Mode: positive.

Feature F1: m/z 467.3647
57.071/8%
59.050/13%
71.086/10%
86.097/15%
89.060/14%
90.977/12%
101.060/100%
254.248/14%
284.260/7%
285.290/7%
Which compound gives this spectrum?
Small ions: 101.060 C5H9O2+, 89.060 C4H9O2+, 86.097 C5H12N+, 71.086 C5H11+, 57.071 C4H9+. Possible markers: 86.097 (leucine or isoleucine immonium). Observed at 3181 s.

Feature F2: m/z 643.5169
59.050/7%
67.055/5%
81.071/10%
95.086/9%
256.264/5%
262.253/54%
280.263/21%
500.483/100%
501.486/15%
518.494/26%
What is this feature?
Tentatively CCCCCCCCCC=CCCC=CC(O)C(COP(=O)(O)CCN)NC(=O)CCCCCCCCCCCCCCC or a related isomer (C36H71N2O5P, [M+H]+). Likely class: Sphingolipids. Observed at 3182 s.
Peak formulas, by exact mass: 518.494 C34H64NO2+ | 500.483 C34H62NO+ | 280.263 C18H34NO+ | 262.253 C18H32N+ | 256.264 C16H34NO+ | 95.086 C7H11+ | 81.071 C6H9+ | 67.055 C5H7+ | 59.050 C3H7O+
Structure candidates for C36H71N2O5P [M+H]+, most likely first: CCCCCCCCCC=CCCC=CC(O)C(COP(=O)(O)CCN)NC(=O)CCCCCCCCCCCCCCC (38%) | not listed (62%)

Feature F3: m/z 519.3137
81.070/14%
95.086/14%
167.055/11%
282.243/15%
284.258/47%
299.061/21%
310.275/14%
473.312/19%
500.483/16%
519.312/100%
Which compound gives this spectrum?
Likely siloxane background ion. This scan alone may not settle the call. Observed at 3183 s.

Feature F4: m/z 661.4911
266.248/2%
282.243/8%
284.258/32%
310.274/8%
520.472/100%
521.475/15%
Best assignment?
C35H70N2O7P+; most likely C35H69N2O7P as [M+H]+. No structure assigned. Observed at 3183 s.
Peak formulas, by exact mass: 520.472 C33H62NO3+ | 282.243 C17H32NO2+

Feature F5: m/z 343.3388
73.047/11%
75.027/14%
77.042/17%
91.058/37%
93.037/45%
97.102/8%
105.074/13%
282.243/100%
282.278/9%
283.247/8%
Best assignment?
Small ions: 97.102 C7H13+. Observed at 3184 s.

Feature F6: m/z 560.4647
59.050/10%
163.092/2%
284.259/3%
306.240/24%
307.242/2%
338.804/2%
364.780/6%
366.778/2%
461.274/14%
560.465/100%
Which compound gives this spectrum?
Tentative composition C33H63NNaO4+. Another ion of the same compound would help confirm this. Observed at 3184 s.

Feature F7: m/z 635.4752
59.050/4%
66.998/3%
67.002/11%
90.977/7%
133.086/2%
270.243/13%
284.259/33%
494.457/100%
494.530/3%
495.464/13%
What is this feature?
Likely the lipid PE-Cer 31:1;O3 (C33H67N2O7P, [M+H]+). Observed at 3185 s.
Peak formulas, by exact mass: 494.457 C31H60NO3+ | 284.259 C17H34NO2+ | 270.243 C16H32NO2+ | 67.002 H3O4+

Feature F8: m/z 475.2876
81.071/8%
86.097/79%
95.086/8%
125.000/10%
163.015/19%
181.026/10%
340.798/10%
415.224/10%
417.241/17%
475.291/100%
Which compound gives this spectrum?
Small ions: 95.086 C7H11+, 86.097 C5H12N+, 81.071 C6H9+. Observed at 3185 s.

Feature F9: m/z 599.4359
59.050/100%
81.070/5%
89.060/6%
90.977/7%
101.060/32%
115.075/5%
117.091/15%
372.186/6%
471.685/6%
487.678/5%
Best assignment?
Tentatively CC(O)COC(C)COC(C)COC(C)COC(C)COCC(C)OCC(C)OCC(C)OCC(C)OCC(C)O or a related isomer (C30H62O11, [M+H]+). Likely class: Organooxygen compounds. Observed at 3186 s.
Peak formulas, by exact mass: 117.091 C6H13O2+ | 115.075 C6H11O2+ | 101.060 C5H9O2+ | 89.060 C4H9O2+ | 81.070 C6H9+ | 59.050 C3H7O+
Structure candidates for C30H62O11 [M+H]+, most likely first: PPG (10), CC(O)COC(C)COC(C)COC(C)COC(C)COC(C)COC(C)COC(C)COC(C)COC(C)CO (30%) | CC(O)COC(C)COC(C)COC(C)COC(C)COCC(C)OCC(C)OCC(C)OCC(C)OCC(C)O (13%) | not listed (57%)

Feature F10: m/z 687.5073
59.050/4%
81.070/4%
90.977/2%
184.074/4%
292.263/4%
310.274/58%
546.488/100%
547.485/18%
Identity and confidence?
Tentative composition C37H72N2O7P+. Observed at 3187 s.
Peak formulas, by exact mass: 546.488 C35H64NO3+ | 81.070 C6H9+ | 59.050 C3H7O+

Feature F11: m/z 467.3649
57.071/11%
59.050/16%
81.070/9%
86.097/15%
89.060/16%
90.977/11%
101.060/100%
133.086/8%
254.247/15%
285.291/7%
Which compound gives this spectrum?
Small ions: 133.086 C6H13O3+, 101.060 C5H9O2+, 89.060 C4H9O2+, 86.097 C5H12N+, 81.070 C6H9+. Possible markers: 89.060 (polyethylene glycol unit). Observed at 3187 s.

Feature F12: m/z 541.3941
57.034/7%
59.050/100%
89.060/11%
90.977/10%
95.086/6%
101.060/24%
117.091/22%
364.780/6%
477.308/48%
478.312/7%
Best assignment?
[M+H]+ of C27H56O10; best candidate, uncertain: PPG (9), CC(O)COC(C)COC(C)COC(C)COC(C)COC(C)COC(C)COC(C)COC(C)CO. Likely class: Organooxygen compounds. Observed at 3188 s.
Peak formulas, by exact mass: 117.091 C6H13O2+ | 101.060 C5H9O2+ | 95.086 C7H11+ | 89.060 C4H9O2+ | 59.050 C3H7O+ | 57.034 C3H5O+
Structure candidates for C27H56O10 [M+H]+, most likely first: PPG (9), CC(O)COC(C)COC(C)COC(C)COC(C)COC(C)COC(C)COC(C)COC(C)CO (60%) | not listed (40%)

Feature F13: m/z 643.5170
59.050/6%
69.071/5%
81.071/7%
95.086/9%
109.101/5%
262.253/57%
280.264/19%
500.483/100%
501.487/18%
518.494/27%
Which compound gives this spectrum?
Tentatively CCCCCCCCCC=CCCC=CC(O)C(COP(=O)(O)CCN)NC(=O)CCCCCCCCCCCCCCC or a related isomer (C36H71N2O5P, [M+H]+). Likely class: Sphingolipids. Observed at 3188 s.
Peak formulas, by exact mass: 518.494 C34H64NO2+ | 500.483 C34H62NO+ | 280.264 C18H34NO+ | 262.253 C18H32N+ | 109.101 C8H13+ | 95.086 C7H11+ | 81.071 C6H9+ | 69.071 C5H9+ | 59.050 C3H7O+
Structure candidates for C36H71N2O5P [M+H]+, most likely first: CCCCCCCCCC=CCCC=CC(O)C(COP(=O)(O)CCN)NC(=O)CCCCCCCCCCCCCCC (38%) | not listed (62%)

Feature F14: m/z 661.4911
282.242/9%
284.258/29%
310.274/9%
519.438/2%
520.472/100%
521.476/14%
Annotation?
C35H70N2O7P+; most likely C35H69N2O7P as [M+H]+. No structure assigned. Observed at 3189 s.
Peak formulas, by exact mass: 520.472 C33H62NO3+

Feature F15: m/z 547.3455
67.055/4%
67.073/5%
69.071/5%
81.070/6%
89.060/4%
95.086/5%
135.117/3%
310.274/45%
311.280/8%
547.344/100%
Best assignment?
Small ions: 135.117 C10H15+, 95.086 C7H11+, 89.060 C4H9O2+, 81.070 C6H9+, 67.055 C5H7+. Observed at 3189 s.

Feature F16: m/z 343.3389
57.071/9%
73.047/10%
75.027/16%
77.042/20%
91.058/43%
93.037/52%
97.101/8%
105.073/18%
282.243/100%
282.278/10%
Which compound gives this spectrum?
Small ions: 97.101 C7H13+. Observed at 3190 s.

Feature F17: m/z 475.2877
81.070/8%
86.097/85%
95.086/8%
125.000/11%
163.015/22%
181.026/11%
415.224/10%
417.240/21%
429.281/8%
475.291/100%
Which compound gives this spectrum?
Small ions: 95.086 C7H11+, 86.097 C5H12N+, 81.070 C6H9+. Observed at 3191 s.

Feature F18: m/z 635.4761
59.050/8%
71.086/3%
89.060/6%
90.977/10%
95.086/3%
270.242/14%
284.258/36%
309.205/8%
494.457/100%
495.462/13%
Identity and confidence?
Likely the lipid PE-Cer 31:1;O3 (C33H67N2O7P, [M+H]+). Observed at 3191 s.
Peak formulas, by exact mass: 494.457 C31H60NO3+ | 59.050 C3H7O+

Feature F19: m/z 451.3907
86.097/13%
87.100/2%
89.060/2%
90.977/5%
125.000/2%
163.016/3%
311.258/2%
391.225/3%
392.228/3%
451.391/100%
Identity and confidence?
Small ions: 89.060 C4H9O2+, 86.097 C5H12N+. Possible markers: 89.060 (polyethylene glycol unit). Observed at 3192 s.

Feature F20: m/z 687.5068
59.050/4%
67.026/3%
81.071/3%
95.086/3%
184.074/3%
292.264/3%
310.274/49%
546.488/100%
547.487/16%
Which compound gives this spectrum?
Tentative composition C37H72N2O7P+. Observed at 3193 s.
Peak formulas, by exact mass: 547.487 C32H68O4P+ | 546.488 C35H64NO3+

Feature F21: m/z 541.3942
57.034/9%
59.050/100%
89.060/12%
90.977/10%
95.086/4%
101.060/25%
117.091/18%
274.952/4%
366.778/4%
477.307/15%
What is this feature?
[M+H]+ of C27H56O10; best candidate, uncertain: PPG (9), CC(O)COC(C)COC(C)COC(C)COC(C)COC(C)COC(C)COC(C)COC(C)CO. Likely class: Organooxygen compounds. Observed at 3194 s.
Peak formulas, by exact mass: 117.091 C6H13O2+ | 101.060 C5H9O2+ | 89.060 C4H9O2+ | 59.050 C3H7O+ | 57.034 C3H5O+
Structure candidates for C27H56O10 [M+H]+, most likely first: PPG (9), CC(O)COC(C)COC(C)COC(C)COC(C)COC(C)COC(C)COC(C)COC(C)CO (62%) | not listed (38%)

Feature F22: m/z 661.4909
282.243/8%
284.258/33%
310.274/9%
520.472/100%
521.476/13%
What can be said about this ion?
C35H70N2O7P+; most likely C35H69N2O7P as [M+H]+. No structure assigned. Observed at 3194 s.
Peak formulas, by exact mass: 520.472 C33H62NO3+ | 282.243 C17H32NO2+

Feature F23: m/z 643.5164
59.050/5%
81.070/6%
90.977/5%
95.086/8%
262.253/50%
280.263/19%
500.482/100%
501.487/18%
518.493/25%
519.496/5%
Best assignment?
Ion formula C36H72N2O5P+; adduct and structure open. Observed at 3195 s.

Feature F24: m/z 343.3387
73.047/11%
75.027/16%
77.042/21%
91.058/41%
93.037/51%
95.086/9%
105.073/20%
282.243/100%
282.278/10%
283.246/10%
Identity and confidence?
Small ions: 95.086 C7H11+. Observed at 3195 s.

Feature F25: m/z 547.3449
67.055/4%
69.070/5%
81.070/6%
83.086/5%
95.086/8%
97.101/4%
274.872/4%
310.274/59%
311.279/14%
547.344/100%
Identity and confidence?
Small ions: 97.101 C7H13+, 95.086 C7H11+, 83.086 C6H11+, 81.070 C6H9+, 69.070 C5H9+, 67.055 C5H7+. Observed at 3195 s.

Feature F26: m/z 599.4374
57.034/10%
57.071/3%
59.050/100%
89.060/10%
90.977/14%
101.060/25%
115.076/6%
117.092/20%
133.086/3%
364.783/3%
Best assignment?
Tentatively CC(O)COC(C)COC(C)COC(C)COC(C)COCC(C)OCC(C)OCC(C)OCC(C)OCC(C)O or a related isomer (C30H62O11, [M+H]+). Likely class: Organooxygen compounds. Observed at 3197 s.
Peak formulas, by exact mass: 117.092 C6H13O2+ | 115.076 C6H11O2+ | 101.060 C5H9O2+ | 89.060 C4H9O2+ | 59.050 C3H7O+ | 57.034 C3H5O+
Structure candidates for C30H62O11 [M+H]+, most likely first: PPG (10), CC(O)COC(C)COC(C)COC(C)COC(C)COC(C)COC(C)COC(C)COC(C)COC(C)CO (30%) | CC(O)COC(C)COC(C)COC(C)COC(C)COCC(C)OCC(C)OCC(C)OCC(C)OCC(C)O (13%) | not listed (57%)

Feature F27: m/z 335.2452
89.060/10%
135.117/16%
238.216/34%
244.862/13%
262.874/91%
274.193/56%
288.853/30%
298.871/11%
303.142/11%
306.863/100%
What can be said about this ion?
Small ions: 135.117 C10H15+, 89.060 C4H9O2+. Observed at 3197 s.

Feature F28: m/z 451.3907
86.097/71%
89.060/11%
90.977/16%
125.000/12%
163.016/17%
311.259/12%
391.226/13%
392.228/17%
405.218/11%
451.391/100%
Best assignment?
Small ions: 89.060 C4H9O2+, 86.097 C5H12N+. Possible markers: 89.060 (polyethylene glycol unit). Observed at 3198 s.

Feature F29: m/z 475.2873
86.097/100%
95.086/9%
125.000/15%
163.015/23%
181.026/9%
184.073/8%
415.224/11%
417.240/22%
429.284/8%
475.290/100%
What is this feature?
Small ions: 95.086 C7H11+, 86.097 C5H12N+. Observed at 3198 s.

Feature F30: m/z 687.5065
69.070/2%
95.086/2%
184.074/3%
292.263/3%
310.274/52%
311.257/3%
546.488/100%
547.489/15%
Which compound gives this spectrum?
Tentative composition C37H72N2O7P+. Observed at 3199 s.
Peak formulas, by exact mass: 546.488 C35H64NO3+

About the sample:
Species: Bathymodiolus brooksi
Mass spectrometer: Q Exactive
Preparation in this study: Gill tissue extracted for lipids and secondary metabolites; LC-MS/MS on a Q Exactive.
Material: gill tissue
Project: Bathymodiolus comp
